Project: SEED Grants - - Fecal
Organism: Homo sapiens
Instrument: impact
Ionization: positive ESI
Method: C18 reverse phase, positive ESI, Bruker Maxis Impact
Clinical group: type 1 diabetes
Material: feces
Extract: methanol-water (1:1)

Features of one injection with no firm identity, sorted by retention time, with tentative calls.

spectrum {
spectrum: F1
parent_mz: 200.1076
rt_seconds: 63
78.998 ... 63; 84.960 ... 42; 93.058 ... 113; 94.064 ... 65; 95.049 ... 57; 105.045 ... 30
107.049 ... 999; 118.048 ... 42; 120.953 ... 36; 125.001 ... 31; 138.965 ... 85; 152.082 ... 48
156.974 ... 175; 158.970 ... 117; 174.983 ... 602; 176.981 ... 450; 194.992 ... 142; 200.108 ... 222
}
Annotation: Ion C13H14NO+, likely [M+H]+ of C13H13NO; structure open. Much of the strong signal is not assigned to this ion.

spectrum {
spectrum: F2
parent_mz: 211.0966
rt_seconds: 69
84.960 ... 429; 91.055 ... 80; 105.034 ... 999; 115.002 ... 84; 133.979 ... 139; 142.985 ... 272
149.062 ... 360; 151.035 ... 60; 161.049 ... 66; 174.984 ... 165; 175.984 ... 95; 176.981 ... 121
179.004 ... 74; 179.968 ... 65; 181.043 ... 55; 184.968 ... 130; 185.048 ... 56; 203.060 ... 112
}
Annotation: Likely 2-(2-Hydroxyethoxy)ethyl benzoate, O=C(OCCOCCO)c1ccccc1 (C11H14O4, [M+H]+). Much of the strong signal is not assigned to this ion.

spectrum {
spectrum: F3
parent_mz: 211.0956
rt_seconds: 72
77.040 ... 115 "C6H5+ phenyl"; 84.961 ... 197; 95.049 ... 116 "C6H7O+ loss of C5H8O3"; 102.970 ... 75; 105.034 ... 999 "C7H5O+ benzoyl"; 109.075 ... 66
115.971 ... 70; 124.977 ... 80; 131.049 ... 84 "C9H7O+ loss of C2H8O3"; 133.980 ... 213; 142.986 ... 384; 143.985 ... 87
149.060 ... 490 "C9H9O2+ loss of C2H6O2"; 149.099 ... 75; 156.976 ... 72; 174.988 ... 98; 175.983 ... 62; 176.981 ... 130
}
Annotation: Likely 2-(2-Hydroxyethoxy)ethyl benzoate, O=C(OCCOCCO)c1ccccc1 (C11H14O4, [M+H]+). Likely class: Benzene and substituted derivatives. Estimated probability 0.71.
Candidates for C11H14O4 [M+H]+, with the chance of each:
2-(2-Hydroxyethoxy)ethyl benzoate, O=C(OCCOCCO)c1ccccc1: 71%
something else: 29%

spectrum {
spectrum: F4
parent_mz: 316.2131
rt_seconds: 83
87.043 ... 16; 102.092 ... 16; 105.033 ... 455 "C7H5O+"; 106.037 ... 47; 115.039 ... 22; 116.107 ... 23
149.060 ... 999 "C9H9O2+ loss of C7H21NO3"; 150.063 ... 159; 151.068 ... 18; 159.067 ... 65 "C7H11O4+ loss of C9H19NO"; 177.139 ... 18; 193.135 ... 19
204.934 ... 17; 216.125 ... 76 "C10H18NO4+ loss of C6H12O"; 217.128 ... 17; 273.955 ... 15; 297.180 ... 34; 316.211 ... 41 "C16H30NO5+ precursor"
}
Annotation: Ion formula probably C16H30NO5+. This scan alone may not settle the call. Estimated probability 0.67.

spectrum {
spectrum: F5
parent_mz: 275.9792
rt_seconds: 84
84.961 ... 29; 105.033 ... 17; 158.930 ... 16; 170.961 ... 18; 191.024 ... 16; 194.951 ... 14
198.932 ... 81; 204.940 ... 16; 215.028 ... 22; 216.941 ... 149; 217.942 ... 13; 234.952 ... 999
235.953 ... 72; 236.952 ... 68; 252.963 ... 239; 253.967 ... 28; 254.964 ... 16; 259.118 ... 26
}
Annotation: Reads as inorganic or metal-containing ion. Estimated probability 0.80.

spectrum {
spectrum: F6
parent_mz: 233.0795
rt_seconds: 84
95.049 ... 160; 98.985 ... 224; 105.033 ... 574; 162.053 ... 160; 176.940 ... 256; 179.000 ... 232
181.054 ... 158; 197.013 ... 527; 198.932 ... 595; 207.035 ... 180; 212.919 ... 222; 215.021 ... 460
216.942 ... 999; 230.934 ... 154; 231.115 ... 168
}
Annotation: Composition C11H14NaO4+; not identified further. Another ion of the same compound would help confirm this. Much of the strong signal is not assigned to this ion.

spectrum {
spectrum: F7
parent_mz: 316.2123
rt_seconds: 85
77.040 ... 17; 85.065 ... 13; 99.045 ... 18; 102.094 ... 15; 105.034 ... 385 "C7H5O+"; 106.038 ... 21
115.038 ... 32; 147.093 ... 13; 149.060 ... 999 "C9H9O2+ loss of C7H21NO3"; 150.064 ... 116; 159.068 ... 42; 176.093 ... 21
193.137 ... 16; 216.126 ... 95 "C10H18NO4+ loss of C6H12O"; 230.935 ... 15; 250.937 ... 15; 297.182 ... 13; 316.214 ... 34 "C16H30NO5+ precursor"
}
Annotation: Ion formula probably C16H30NO5+. This scan alone may not settle the call. Estimated probability 0.70.

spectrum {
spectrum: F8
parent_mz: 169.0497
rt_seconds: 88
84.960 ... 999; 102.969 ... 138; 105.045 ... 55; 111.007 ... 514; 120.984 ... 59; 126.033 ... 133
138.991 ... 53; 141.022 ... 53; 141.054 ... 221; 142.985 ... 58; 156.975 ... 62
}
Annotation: Composition C8H9O4+; not identified further. Much of the strong signal is not assigned to this ion.

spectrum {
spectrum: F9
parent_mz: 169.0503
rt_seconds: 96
68.998 ... 176 "C3HO2+ loss of C5H8O2"; 81.035 ... 27; 84.960 ... 553; 96.020 ... 36; 97.030 ... 29; 102.970 ... 82
109.030 ... 32; 111.008 ... 999 "C5H3O3+ loss of C3H6O"; 112.013 ... 50; 120.982 ... 38; 126.032 ... 242; 141.054 ... 258 "C7H9O3+ loss of CO"
154.027 ... 38
}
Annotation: Tentatively 2,6-Dimethoxyquinone, COC1=CC(=O)C=C(OC)C1=O (C8H8O4, [M+H]+). Likely class: Organooxygen compounds. Estimated probability 0.59.
Candidates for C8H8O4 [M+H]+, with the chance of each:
2,6-Dimethoxyquinone, COC1=CC(=O)C=C(OC)C1=O: 59%
2,5-Dimethoxy-1,4-benzoquinone, COC1=CC(=O)C(OC)=CC1=O: 14%
4,5-dimethoxycyclohexa-3,5-diene-1,2-dione, COC1=CC(=O)C(=O)C=C1OC: 5%
3,5-dimethoxycyclohexa-3,5-diene-1,2-dione, COC1=CC(=O)C(=O)C(OC)=C1: 4%
something else: 18%

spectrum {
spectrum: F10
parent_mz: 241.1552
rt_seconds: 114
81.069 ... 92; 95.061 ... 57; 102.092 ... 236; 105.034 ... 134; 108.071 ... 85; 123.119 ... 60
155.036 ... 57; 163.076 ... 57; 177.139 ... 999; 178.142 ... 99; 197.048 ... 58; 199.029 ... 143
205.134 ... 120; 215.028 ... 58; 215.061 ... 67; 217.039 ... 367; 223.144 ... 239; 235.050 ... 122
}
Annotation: Precursor loses H2O to 223.144, 2 H2O to 205.134, CH2O2 + H2O to 177.139. Small ions: 123.119 C9H15+, 95.061 C5H7N2+.

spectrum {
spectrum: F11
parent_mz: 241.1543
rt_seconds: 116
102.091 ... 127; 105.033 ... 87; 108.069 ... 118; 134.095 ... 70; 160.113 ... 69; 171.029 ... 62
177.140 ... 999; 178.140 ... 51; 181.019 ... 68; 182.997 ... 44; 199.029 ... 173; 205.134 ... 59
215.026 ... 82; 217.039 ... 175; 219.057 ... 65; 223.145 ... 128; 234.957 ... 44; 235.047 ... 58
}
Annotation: Precursor loses H2O to 223.145, CH2O2 + H2O to 177.140. Candidate ion formulas, none certain: C12H21N2O3+ (score 0.75, explains 49%). Top candidate: [M+H]+ of C12H20N2O3. Under C12H21N2O3+: main product ions: 223.145 C12H19N2O2+, 205.134 C12H17N2O+, 177.140 C11H17N2+, 160.113 C11H14N+, 105.033 C7H5O+, 102.091 C5H12NO+.

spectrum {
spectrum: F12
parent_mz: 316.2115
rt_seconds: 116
84.959 ... 19; 95.052 ... 18; 102.091 ... 107 "C5H12NO+"; 105.034 ... 465 "C7H5O+"; 106.037 ... 50; 123.117 ... 42 "C9H15+ loss of C7H15NO5"
128.107 ... 17; 149.060 ... 999 "C9H9O2+ loss of C7H21NO3"; 150.064 ... 158; 177.138 ... 31; 217.039 ... 57; 219.148 ... 21
233.169 ... 18; 235.050 ... 39; 248.942 ... 17; 261.162 ... 18; 279.171 ... 17; 297.178 ... 22
}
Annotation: Ion C16H30NO5+, likely [M+H]+ of C16H29NO5; structure open. This scan alone may not settle the call. Estimated probability 0.81.
Candidates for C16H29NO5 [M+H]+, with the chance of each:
COC(=O)CCC(=O)OCCN1C(C)(C)CC(O)CC1(C)C: 17%
COC(=O)CCC(=O)OC1CC(C)(C)N(CCO)C(C)(C)C1 (in silico): 4%
something else: 79%

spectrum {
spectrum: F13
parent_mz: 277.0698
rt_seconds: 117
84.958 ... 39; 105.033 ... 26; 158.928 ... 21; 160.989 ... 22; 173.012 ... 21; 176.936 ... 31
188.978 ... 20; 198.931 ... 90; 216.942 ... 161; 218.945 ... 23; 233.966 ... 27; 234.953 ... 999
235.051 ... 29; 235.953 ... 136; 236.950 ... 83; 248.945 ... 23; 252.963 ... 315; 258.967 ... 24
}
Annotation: Reads as inorganic or metal-containing ion. Estimated probability 0.80.

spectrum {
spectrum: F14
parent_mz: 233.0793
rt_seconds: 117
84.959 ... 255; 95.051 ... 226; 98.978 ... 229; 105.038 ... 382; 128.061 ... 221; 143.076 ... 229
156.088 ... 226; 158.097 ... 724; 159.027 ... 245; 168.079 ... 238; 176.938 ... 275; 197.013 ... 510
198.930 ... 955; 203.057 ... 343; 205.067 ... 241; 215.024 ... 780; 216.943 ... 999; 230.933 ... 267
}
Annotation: Composition C11H14NaO4+; not identified further. Another ion of the same compound would help confirm this. Much of the strong signal is not assigned to this ion.

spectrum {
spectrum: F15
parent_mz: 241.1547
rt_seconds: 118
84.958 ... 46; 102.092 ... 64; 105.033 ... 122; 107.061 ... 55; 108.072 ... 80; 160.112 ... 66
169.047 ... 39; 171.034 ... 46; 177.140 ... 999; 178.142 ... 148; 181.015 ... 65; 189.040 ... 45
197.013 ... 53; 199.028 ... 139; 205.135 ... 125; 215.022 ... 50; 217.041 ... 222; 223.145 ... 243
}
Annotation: Precursor loses H2O to 223.145, 2 H2O to 205.135, CH2O2 + H2O to 177.140. Candidate ion formulas, none certain: C12H21N2O3+ (score 0.88, explains 52%). Top candidate: [M+H]+ of C12H20N2O3. Under C12H21N2O3+: main product ions: 223.145 C12H19N2O2+, 205.135 C12H17N2O+, 177.140 C11H17N2+, 160.112 C11H14N+, 107.061 C6H7N2+, 105.033 C7H5O+, 102.092 C5H12NO+.

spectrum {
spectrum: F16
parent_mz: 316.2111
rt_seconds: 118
81.071 ... 25; 84.960 ... 24; 102.092 ... 158 "C5H12NO+"; 105.034 ... 437 "C7H5O+"; 106.036 ... 30; 123.118 ... 60 "C9H15+ loss of C7H15NO5"
128.108 ... 40; 149.060 ... 999 "C9H9O2+ loss of C7H21NO3"; 150.064 ... 161; 177.140 ... 37; 199.028 ... 46; 217.039 ... 51
219.155 ... 23; 235.050 ... 55; 261.134 ... 26; 279.166 ... 28; 297.182 ... 30; 316.209 ... 39 "C16H30NO5+ precursor"
}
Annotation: Ion C16H30NO5+, likely [M+H]+ of C16H29NO5; structure open. This scan alone may not settle the call. Estimated probability 0.79.
Candidates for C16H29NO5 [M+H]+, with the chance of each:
COC(=O)CCC(=O)OCCN1C(C)(C)CC(O)CC1(C)C: 15%
COC(=O)CCC(=O)OC1CC(C)(C)N(CCO)C(C)(C)C1 (in silico): 4%
something else: 81%

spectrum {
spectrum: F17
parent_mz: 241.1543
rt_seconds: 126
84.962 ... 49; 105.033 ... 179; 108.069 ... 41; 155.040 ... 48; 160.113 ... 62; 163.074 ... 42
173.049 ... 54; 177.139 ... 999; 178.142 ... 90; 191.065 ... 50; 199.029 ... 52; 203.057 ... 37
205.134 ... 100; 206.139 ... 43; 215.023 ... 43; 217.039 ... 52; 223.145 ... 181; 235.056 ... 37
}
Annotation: Precursor loses H2O to 223.145, CH2O2 + H2O to 177.139. Candidate ion formulas, none certain: C12H21N2O3+ (score 0.93, explains 55%). Top candidate: [M+H]+ of C12H20N2O3. Under C12H21N2O3+: fragments: 223.145 C12H19N2O2+, 205.134 C12H17N2O+, 177.139 C11H17N2+, 160.113 C11H14N+, 105.033 C7H5O+.

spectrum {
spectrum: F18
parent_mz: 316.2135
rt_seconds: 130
81.070 ... 34; 84.081 ... 25; 95.047 ... 19; 102.091 ... 240 "C5H12NO+"; 105.034 ... 375 "C7H5O+"; 106.036 ... 40
115.040 ... 46 "C5H7O3+"; 123.117 ... 85 "C9H15+ loss of C7H15NO5"; 128.107 ... 30; 149.061 ... 999 "C9H9O2+ loss of C7H21NO3"; 150.062 ... 108; 177.139 ... 20
217.038 ... 23; 235.051 ... 23; 250.938 ... 23; 252.146 ... 17; 261.130 ... 25; 316.211 ... 39 "C16H30NO5+ precursor"
}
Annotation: Ion C16H30NO5+, likely [M+H]+ of C16H29NO5; structure open. This scan alone may not settle the call. Estimated probability 0.81.
Candidates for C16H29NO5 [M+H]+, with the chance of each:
COC(=O)CCC(=O)OCCN1C(C)(C)CC(O)CC1(C)C: 9%
CC1(C)CC(OC(=O)CCCC(=O)O)CC(C)(C)N1CCO (in silico): 3%
something else: 88%

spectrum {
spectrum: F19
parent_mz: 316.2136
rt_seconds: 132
81.070 ... 40; 84.082 ... 22; 95.085 ... 17; 102.092 ... 360 "C5H12NO+"; 105.034 ... 397 "C7H5O+"; 106.038 ... 37
115.039 ... 23; 123.118 ... 126 "C9H15+ loss of C7H15NO5"; 128.108 ... 54 "C7H14NO+ loss of C9H16O4"; 149.060 ... 999 "C9H9O2+ loss of C7H21NO3"; 150.065 ... 116; 158.926 ... 15
177.139 ... 43; 217.037 ... 25; 235.051 ... 26; 261.132 ... 34; 314.187 ... 20; 316.212 ... 44 "C16H30NO5+ precursor"
}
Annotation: Ion C16H30NO5+, likely [M+H]+ of C16H29NO5; structure open. This scan alone may not settle the call. Estimated probability 0.82.
Candidates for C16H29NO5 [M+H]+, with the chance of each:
COC(=O)CCC(=O)OCCN1C(C)(C)CC(O)CC1(C)C: 9%
CC1(C)CC(OC(=O)CCCC(=O)O)CC(C)(C)N1CCO (in silico): 3%
something else: 88%

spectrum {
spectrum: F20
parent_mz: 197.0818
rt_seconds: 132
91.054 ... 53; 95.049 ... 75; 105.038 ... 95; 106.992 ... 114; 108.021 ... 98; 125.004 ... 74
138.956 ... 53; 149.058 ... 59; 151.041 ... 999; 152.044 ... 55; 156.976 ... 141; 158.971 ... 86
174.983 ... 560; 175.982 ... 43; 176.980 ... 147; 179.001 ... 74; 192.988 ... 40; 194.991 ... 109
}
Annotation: Ion formula probably C10H13O4+. Much of the strong signal is not assigned to this ion.

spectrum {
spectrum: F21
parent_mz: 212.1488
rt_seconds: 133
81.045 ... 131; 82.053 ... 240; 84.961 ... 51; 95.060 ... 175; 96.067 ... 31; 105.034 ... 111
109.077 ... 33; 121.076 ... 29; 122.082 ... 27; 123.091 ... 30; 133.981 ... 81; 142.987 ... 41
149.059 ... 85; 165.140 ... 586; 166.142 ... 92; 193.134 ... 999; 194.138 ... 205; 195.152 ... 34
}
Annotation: Ion C11H19N2O2+, likely [M+H]+ of C11H18N2O2; structure open. The selected precursor is its M+1 isotope peak. Estimated probability 0.79.

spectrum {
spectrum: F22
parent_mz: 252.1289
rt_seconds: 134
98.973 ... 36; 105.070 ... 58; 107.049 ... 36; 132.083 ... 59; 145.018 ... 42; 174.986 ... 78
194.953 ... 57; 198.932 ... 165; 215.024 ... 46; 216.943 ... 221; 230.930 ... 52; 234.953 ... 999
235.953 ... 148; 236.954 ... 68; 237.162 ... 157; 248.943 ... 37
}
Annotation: Reads as inorganic or metal-containing ion. Estimated probability 0.80.

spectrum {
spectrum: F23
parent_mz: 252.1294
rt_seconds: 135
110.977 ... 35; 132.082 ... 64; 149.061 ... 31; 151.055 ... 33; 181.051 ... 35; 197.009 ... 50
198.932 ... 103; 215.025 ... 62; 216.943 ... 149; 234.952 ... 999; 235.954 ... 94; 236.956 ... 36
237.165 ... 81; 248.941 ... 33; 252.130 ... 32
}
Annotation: Reads as inorganic or metal-containing ion. Estimated probability 0.80.

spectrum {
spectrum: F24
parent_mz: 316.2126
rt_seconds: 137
81.070 ... 53 "C6H9+"; 84.081 ... 49 "C5H10N+"; 95.051 ... 22; 102.091 ... 513 "C5H12NO+"; 103.096 ... 25; 105.034 ... 433 "C7H5O+"
106.036 ... 25; 115.039 ... 63 "C5H7O3+"; 123.117 ... 122 "C9H15+ loss of C7H15NO5"; 124.122 ... 27; 128.106 ... 57 "C7H14NO+ loss of C9H16O4"; 149.060 ... 999 "C9H9O2+ loss of C7H21NO3"
150.064 ... 114; 177.138 ... 85; 184.169 ... 20; 207.150 ... 18; 252.143 ... 25; 316.212 ... 99 "C16H30NO5+ precursor"
}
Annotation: Ion C16H30NO5+, likely [M+H]+ of C16H29NO5; structure open. This scan alone may not settle the call. Estimated probability 0.84.
Candidates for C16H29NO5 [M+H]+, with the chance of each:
COC(=O)CCC(=O)OCCN1C(C)(C)CC(O)CC1(C)C: 9%
CC1(C)CC(OC(=O)CCCC(=O)O)CC(C)(C)N1CCO (in silico): 3%
something else: 88%

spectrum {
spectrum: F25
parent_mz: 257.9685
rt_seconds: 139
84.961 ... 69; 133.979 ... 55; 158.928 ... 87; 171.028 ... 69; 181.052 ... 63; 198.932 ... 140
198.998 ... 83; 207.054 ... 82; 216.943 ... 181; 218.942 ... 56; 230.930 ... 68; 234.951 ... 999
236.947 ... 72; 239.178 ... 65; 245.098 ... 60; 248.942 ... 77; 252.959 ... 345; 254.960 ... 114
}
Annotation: Reads as inorganic or metal-containing ion. Estimated probability 0.80.
